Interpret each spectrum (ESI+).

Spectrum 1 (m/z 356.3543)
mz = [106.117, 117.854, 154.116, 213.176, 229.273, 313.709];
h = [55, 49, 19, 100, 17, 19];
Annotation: The ion is C22H46NO2+. Retention time: 29.2 min.

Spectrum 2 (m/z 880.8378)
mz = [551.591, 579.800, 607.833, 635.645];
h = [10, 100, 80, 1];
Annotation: Best ion formula, uncertain: C55H110NO6+. Retention time: 29.2 min.

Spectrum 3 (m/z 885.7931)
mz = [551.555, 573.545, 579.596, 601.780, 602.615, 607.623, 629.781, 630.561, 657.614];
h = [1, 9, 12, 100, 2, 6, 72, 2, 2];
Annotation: The ion is C55H106NaO6+. This scan alone may not settle the call. Retention time: 29.2 min.

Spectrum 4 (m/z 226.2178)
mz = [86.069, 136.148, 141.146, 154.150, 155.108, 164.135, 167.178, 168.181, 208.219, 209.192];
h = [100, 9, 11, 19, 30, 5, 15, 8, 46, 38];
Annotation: Best ion formula, uncertain: C14H28NO+. This scan alone may not settle the call. Some main peaks are unassigned, so the spectrum may be mixed. Retention time: 29.2 min.

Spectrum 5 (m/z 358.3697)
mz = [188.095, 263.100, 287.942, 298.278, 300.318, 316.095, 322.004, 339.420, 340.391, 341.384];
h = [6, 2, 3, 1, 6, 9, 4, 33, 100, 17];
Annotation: Best ion formula, uncertain: C22H48NO2+. Retention time: 29.3 min.

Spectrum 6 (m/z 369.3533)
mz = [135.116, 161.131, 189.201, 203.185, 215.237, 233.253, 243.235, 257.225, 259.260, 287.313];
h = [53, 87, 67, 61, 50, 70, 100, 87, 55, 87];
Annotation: The ion is C27H45+. This scan alone may not settle the call. Some main peaks are unassigned, so the spectrum may be mixed. Retention time: 29.3 min.

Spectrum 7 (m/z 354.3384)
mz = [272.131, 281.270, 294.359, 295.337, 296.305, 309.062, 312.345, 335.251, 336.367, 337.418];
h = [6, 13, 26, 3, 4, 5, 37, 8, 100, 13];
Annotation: Best ion formula, uncertain: C22H44NO2+. Some main peaks are unassigned, so the spectrum may be mixed. Retention time: 29.3 min.

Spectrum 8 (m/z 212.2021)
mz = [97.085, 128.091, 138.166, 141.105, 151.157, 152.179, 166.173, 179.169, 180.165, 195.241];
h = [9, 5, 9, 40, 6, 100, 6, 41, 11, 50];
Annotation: Best ion formula, uncertain: C13H26NO+. Some main peaks are unassigned, so the spectrum may be mixed. Retention time: 29.3 min.

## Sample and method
Organism or sample type: Homo sapiens
MS platform: LTQ Orbitrap Velos
Treatment: viral protein NSP1 plasmid
Strain: HEK293T
Material: cells
Time: 48 h
Study: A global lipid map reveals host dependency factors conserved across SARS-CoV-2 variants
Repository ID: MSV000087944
